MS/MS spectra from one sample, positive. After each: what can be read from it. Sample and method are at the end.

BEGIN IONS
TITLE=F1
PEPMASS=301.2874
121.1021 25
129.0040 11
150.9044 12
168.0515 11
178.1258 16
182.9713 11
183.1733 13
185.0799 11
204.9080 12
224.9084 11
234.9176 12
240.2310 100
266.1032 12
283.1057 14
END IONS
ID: Ion formula probably C17H37N2O2+. A better scan would help confirm this. Elutes at 306 s.

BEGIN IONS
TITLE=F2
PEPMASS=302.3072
95.0855 20 C7H11+
102.0917 68 C5H12NO+
109.1057 13
226.2502 100 C15H32N+
227.2556 18
238.2506 19 C16H32N+
240.2693 12 C16H34N+
250.8708 13
252.2666 80 C17H34N+
270.2751 11
277.0142 11
283.8999 11
284.2950 33 C18H38NO+
285.2957 17
END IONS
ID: Ion formula probably C18H40NO2+. Estimated probability 0.68. Elutes at 336 s.

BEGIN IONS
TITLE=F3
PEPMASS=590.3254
104.1057 36 C5H14NO+
146.9851 12 C4H4O4P+
184.0795 8
282.9919 9
368.1229 10
408.2387 9
419.9957 10
478.8378 8
488.2188 12 C24H36NNaO6P+
491.2771 9
527.3881 8
531.2482 100 C27H41NaO7P+
532.2613 47
533.2643 10
END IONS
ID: Tentatively the lipid LPC 22:6 (C30H50NO7P, [M+Na]+). Estimated probability 0.58. Elutes at 365 s.

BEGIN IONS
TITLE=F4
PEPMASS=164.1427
94.1021 16
106.9064 14
110.0570 19
118.0602 21
120.0810 16 C8H10N+
130.0646 12
133.0801 12
134.0946 47 C9H12N+
135.0827 21
135.1033 100
136.1070 7
149.1198 29
164.1449 17
END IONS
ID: Likely formula C11H17N ([M+H]+, ion C11H18N+). Estimated probability 0.81. Elutes at 460 s.

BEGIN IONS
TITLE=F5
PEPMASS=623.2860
216.9215 20
226.9465 20
264.9330 14
503.3245 15
545.2559 61 C34H33N4O3+
546.2606 28
547.2620 28 C35H35N2O4+
560.2546 14 C35H34N3O4+
573.2549 22
605.2769 74 C36H37N4O5+
605.3688 18
606.2852 47
607.2873 18
623.2878 100 C36H39N4O6+ precursor
END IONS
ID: Ion formula probably C36H39N4O6+. Estimated probability 0.59. Elutes at 521 s.
Ranked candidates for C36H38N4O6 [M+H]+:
- C=CC1=C(C)c2cc3nc(c(CC(=O)OC)c4[nH]c(cc5[nH]c(cc1n2)c(C)c5CC)c(C)c4C(=O)O)C(C=CC(=O)OC)C3C: 0.10
- COC(=O)CCC1=C(C)C2=NC1=CC1=NC(=CC3=NC(=Cc4[nH]c(c(=C(C)O)c4C)=C2)C(C(C)=O)=C3C)C(C)=C1CCC(=O)OC: 0.07
- CCC1=C(C)C(=O)NC1=Cc1[nH]c(C#CC#Cc2[nH]c(C=C3NC(=O)C(C)=C3CC)c(C)c2CCC(=O)O)c(CCC(=O)O)c1C: 0.04
- something else: 0.79

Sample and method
Source given for the study: Scleractinia
Instrument: maXis
Preparation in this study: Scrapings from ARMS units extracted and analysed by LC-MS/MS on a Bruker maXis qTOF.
Method: maXis qTOF LC-MS
Material: ARMS unit scrapings
Setting: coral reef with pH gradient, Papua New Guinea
Data set: Papua New Guinea pH gradient ARMS
Keywords: marine, coral, ARMS
